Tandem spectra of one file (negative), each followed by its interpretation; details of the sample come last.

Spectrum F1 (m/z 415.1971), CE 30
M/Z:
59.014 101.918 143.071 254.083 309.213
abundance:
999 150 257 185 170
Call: Tentative composition C20H31O9-. This scan alone may not settle the call. The spectrum may be mixed. Retention time: 1686 s.

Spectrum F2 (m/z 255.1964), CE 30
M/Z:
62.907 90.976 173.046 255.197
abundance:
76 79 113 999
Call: Tentative composition C15H27O3-. The spectrum may be mixed. Retention time: 1685 s.

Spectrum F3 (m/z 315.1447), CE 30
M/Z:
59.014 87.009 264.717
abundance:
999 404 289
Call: Tentative composition C15H23O7-. Retention time: 1685 s.

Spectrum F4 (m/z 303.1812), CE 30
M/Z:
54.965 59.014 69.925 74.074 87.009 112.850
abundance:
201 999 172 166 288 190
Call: Fragment formulas: 87.009 C3H3O3-, 59.014 C2H3O2-. Tentative composition C15H27O6-. The spectrum may be mixed. Retention time: 1686 s.

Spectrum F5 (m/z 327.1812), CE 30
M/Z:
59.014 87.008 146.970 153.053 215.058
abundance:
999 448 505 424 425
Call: Fragments: 87.008 C3H3O3-, 59.014 C2H3O2-. Tentative composition C17H27O6-. The spectrum may be mixed. Retention time: 1686 s.

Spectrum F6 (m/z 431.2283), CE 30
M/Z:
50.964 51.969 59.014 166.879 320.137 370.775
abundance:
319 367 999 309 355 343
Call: The ion is C21H35O9-. This scan alone may not settle the call. Some main peaks are unassigned, so the spectrum may be mixed. Retention time: 1686 s.

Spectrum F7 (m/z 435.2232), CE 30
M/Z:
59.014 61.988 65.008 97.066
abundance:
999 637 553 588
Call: Tentative composition C20H35O10-. Retention time: 1686 s.

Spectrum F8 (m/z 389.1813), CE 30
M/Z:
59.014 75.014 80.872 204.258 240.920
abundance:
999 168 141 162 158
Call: Tentative composition C18H29O9-. Retention time: 1685 s.

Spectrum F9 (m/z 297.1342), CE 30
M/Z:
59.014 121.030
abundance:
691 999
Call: Tentative composition C15H21O6-. This scan alone may not settle the call. The spectrum may be mixed. Retention time: 1685 s.

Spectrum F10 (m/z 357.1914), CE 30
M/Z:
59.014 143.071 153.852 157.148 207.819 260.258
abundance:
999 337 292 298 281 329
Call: Tentative composition C18H29O7-. The spectrum may be mixed. Retention time: 1686 s.

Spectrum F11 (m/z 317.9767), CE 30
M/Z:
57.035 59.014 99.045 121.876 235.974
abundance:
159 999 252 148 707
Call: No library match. No formula scored well. The spectrum may be mixed. Retention time: 1685 s.

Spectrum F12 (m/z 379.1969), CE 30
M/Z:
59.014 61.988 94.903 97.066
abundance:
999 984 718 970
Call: Tentative composition C17H31O9-. This scan alone may not settle the call. Retention time: 1685 s.

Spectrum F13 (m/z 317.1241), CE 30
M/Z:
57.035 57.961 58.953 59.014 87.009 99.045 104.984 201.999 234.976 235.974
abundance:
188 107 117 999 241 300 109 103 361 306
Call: Tentative composition C14H21O8-. Another ion of the same compound would help confirm this. The spectrum may be mixed. Retention time: 1686 s.

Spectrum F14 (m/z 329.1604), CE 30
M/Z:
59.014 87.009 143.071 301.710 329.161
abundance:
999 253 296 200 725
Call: The ion is C16H25O7-. This scan alone may not settle the call. Retention time: 1685 s.

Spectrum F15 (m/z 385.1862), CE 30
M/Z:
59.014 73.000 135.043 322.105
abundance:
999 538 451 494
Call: Tentative composition C19H29O8-. The spectrum may be mixed. Retention time: 1686 s.

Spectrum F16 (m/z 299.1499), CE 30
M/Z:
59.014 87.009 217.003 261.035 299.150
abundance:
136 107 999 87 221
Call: Tentative composition C15H23O6-. Another ion of the same compound would help confirm this. Some main peaks are unassigned, so the spectrum may be mixed. The spectrum may be mixed. Retention time: 1686 s.

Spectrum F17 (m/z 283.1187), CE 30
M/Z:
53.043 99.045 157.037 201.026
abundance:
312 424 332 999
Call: Tentative composition C14H19O6-. This scan alone may not settle the call. The spectrum may be mixed. Retention time: 1687 s.

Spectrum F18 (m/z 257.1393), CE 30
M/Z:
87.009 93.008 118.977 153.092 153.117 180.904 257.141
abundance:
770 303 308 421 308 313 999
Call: Tentative composition C13H21O5-. This scan alone may not settle the call. The spectrum may be mixed. Retention time: 1687 s.

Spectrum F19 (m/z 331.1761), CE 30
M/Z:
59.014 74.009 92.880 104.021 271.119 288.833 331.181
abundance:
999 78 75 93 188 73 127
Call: The ion is C16H27O7-. This scan alone may not settle the call. The spectrum may be mixed. Retention time: 1686 s.

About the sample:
Organism: Caenorhabditis elegans
Instrument: Thermo Orbitrap ID-X Tribrid
Study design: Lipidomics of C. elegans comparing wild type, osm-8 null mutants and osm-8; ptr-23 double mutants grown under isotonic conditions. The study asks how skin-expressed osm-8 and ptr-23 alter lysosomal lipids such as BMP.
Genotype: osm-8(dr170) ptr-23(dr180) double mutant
Material: whole worms (day 1 adults)
Time: day 1 adult
Method: negative mode lipidomics, C18
Medium: NGM plates with OP50, 51 mM NaCl
Project: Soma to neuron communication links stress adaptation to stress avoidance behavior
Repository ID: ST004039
